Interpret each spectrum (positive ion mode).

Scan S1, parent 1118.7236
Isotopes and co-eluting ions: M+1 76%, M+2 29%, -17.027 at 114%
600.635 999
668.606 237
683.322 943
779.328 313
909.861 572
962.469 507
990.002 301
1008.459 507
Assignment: Ion formula probably C60H96N9O11+. This ion alone may not settle the call. Some main peaks are unassigned, so the spectrum may be mixed. Retention time: 2511 s. Collision energy 35.

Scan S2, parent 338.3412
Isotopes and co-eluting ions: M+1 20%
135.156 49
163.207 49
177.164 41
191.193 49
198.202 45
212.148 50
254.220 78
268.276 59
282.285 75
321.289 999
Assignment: Ion formula probably C22H44NO+. A better scan would help confirm this. Some main peaks are unassigned, so the spectrum may be mixed. Retention time: 2512 s. Collision energy 35.

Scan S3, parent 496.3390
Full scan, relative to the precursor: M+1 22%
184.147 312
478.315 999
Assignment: Ion formula probably C24H51NO7P+. A better scan would help confirm this. Some main peaks are unassigned, so the spectrum may be mixed. Retention time: 2513 s. Collision energy 35.

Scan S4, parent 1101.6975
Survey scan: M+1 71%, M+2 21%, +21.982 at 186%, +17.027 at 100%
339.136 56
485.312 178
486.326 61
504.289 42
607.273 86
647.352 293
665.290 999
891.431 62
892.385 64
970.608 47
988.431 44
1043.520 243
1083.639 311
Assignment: Tentatively Aureobasidin A, CCC(C)C1NC(=O)C2CCCN2C(=O)C(Cc2ccccc2)N(C)C(=O)C(Cc2ccccc2)NC(=O)C(C(C)C)N(C)C(=O)C(C(C)CC)OC(=O)C(C(C)(C)O)N(C)C(=O)C(CC(C)C)NC(=O)C(C(C)C)N(C)C1=O or a related isomer (C60H92N8O11, [M+H]+). (p = 0.56). Retention time: 2513 s. Collision energy 35.
Possible structures for C60H92N8O11 [M+H]+ (probability): Aureobasidin A, CCC(C)C1NC(=O)C2CCCN2C(=O)C(Cc2ccccc2)N(C)C(=O)C(Cc2ccccc2)NC(=O)C(C(C)C)N(C)C(=O)C(C(C)CC)OC(=O)C(C(C)(C)O)N(C)C(=O)C(CC(C)C)NC(=O)C(C(C)C)N(C)C1=O 56%; something else 44%

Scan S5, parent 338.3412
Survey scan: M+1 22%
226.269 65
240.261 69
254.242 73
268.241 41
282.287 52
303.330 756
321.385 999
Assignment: Ion formula probably C22H44NO+. A better scan would help confirm this. Some main peaks are unassigned, so the spectrum may be mixed. Retention time: 2514 s. Collision energy 35.

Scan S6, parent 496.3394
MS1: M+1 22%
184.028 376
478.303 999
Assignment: Ion formula probably C24H51NO7P+. A better scan would help confirm this. (p = 0.70). Retention time: 2515 s. Collision energy 35.

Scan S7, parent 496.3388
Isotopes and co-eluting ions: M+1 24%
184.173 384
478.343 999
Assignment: Ion formula probably C24H51NO7P+. A better scan would help confirm this. Some main peaks are unassigned, so the spectrum may be mixed. Retention time: 2517 s. Collision energy 35.

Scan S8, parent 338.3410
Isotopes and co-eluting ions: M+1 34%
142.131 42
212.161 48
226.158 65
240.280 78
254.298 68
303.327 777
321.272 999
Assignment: Ion formula probably C22H44NO+. A better scan would help confirm this. Some main peaks are unassigned, so the spectrum may be mixed. Retention time: 2519 s. Collision energy 35.

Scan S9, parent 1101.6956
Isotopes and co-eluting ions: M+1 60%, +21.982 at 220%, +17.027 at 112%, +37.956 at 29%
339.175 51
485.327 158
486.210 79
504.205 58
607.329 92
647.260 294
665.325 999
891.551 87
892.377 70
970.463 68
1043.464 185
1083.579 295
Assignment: Tentatively Aureobasidin A, CCC(C)C1NC(=O)C2CCCN2C(=O)C(Cc2ccccc2)N(C)C(=O)C(Cc2ccccc2)NC(=O)C(C(C)C)N(C)C(=O)C(C(C)CC)OC(=O)C(C(C)(C)O)N(C)C(=O)C(CC(C)C)NC(=O)C(C(C)C)N(C)C1=O or a related isomer (C60H92N8O11, [M+H]+). (p = 0.56). Retention time: 2521 s. Collision energy 35.

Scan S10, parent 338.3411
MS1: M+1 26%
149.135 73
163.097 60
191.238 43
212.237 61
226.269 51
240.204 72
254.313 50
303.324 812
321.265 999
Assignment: Ion formula probably C22H44NO+. A better scan would help confirm this. Some main peaks are unassigned, so the spectrum may be mixed. Retention time: 2521 s. Collision energy 35.

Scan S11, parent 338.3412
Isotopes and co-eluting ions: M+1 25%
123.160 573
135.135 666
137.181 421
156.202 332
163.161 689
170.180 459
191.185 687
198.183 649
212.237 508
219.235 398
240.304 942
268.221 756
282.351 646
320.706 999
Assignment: Ion formula probably C22H44NO+. A better scan would help confirm this. Some main peaks are unassigned, so the spectrum may be mixed. Retention time: 2523 s. Collision energy 35.

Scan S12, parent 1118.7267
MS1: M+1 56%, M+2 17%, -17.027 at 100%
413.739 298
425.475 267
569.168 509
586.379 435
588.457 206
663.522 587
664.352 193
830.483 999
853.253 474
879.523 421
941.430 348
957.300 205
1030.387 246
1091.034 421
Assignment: Ion formula probably C60H96N9O11+. This ion alone may not settle the call. Some main peaks are unassigned, so the spectrum may be mixed. Retention time: 2524 s. Collision energy 35.

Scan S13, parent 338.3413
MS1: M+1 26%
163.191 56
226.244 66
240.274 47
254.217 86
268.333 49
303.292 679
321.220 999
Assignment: Ion formula probably C22H44NO+. A better scan would help confirm this. Some main peaks are unassigned, so the spectrum may be mixed. Retention time: 2524 s. Collision energy 35.

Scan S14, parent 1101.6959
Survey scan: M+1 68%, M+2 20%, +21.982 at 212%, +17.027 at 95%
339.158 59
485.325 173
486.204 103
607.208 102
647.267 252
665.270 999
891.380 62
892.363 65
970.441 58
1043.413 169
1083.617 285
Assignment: Tentatively Aureobasidin A, CCC(C)C1NC(=O)C2CCCN2C(=O)C(Cc2ccccc2)N(C)C(=O)C(Cc2ccccc2)NC(=O)C(C(C)C)N(C)C(=O)C(C(C)CC)OC(=O)C(C(C)(C)O)N(C)C(=O)C(CC(C)C)NC(=O)C(C(C)C)N(C)C1=O or a related isomer (C60H92N8O11, [M+H]+). A better scan would help confirm this. (p = 0.52). Retention time: 2525 s. Collision energy 35.
Possible structures for C60H92N8O11 [M+H]+ (probability): Aureobasidin A, CCC(C)C1NC(=O)C2CCCN2C(=O)C(Cc2ccccc2)N(C)C(=O)C(Cc2ccccc2)NC(=O)C(C(C)C)N(C)C(=O)C(C(C)CC)OC(=O)C(C(C)(C)O)N(C)C(=O)C(CC(C)C)NC(=O)C(C(C)C)N(C)C1=O 52%; CCC(C)C1OC(=O)C(C(C)(C)O)N(C)C(=O)C(CC(C)C)NC(=O)C(C(C)C)N(C)C(=O)C(CC(C)C)NC(=O)C2CCCN2C(=O)C(Cc2ccccc2)N(C)C(=O)C(Cc2ccccc2)NC(=O)C(C(C)C)N(C)C1=O 4%; something else 44%

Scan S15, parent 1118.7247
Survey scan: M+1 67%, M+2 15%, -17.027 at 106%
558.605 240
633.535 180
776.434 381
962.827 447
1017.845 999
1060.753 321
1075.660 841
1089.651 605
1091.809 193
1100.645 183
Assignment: Ion formula probably C60H96N9O11+. This ion alone may not settle the call. Some main peaks are unassigned, so the spectrum may be mixed. Retention time: 2526 s. Collision energy 35.

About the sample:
Source given for the study: Brassica oleracea var. capitata
MS platform: LTQ-FT (Thermo Fisher Scientific)
This injection: cultivar: T-767; tissue: leaf; organism: Brassica oleracea var. capitata
Data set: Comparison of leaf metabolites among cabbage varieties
